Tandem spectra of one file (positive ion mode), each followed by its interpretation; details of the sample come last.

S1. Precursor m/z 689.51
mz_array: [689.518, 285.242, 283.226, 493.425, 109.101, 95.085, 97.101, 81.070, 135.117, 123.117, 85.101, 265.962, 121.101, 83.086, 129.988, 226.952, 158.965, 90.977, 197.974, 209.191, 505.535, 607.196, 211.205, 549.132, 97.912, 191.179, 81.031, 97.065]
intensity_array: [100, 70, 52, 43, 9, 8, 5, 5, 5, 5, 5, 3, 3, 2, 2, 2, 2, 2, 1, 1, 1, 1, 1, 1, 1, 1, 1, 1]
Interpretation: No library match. No confident formula. Small ions: 135.117 C10H15+, 123.117 C9H15+, 109.101 C8H13+, 97.101 C7H13+, 95.085 C7H11+, 85.101 C6H13+, 81.070 C6H9+. It comes off at 754 s.

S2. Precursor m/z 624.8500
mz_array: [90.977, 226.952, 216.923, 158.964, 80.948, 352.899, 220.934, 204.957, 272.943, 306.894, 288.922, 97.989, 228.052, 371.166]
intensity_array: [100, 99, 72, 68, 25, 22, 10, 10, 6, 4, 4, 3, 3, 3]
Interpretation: Likely inorganic or metal-containing ion. (p = 0.80). It comes off at 785 s.

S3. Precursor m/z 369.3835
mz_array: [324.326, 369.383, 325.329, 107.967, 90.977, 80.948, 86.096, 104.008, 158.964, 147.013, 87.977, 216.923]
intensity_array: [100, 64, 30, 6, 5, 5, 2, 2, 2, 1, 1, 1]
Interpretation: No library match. No confident formula. It comes off at 781 s.

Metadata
Source given for the study: environmental samples
Mass spectrometer: Q Exactive
Study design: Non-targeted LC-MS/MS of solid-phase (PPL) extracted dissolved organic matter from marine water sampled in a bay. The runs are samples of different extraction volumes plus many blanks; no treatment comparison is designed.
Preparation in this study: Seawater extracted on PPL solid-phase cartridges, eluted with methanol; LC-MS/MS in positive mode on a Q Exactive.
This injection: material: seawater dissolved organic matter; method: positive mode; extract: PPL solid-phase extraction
Dataset: Marine DOM Hawaii K-Bay Survey
Repository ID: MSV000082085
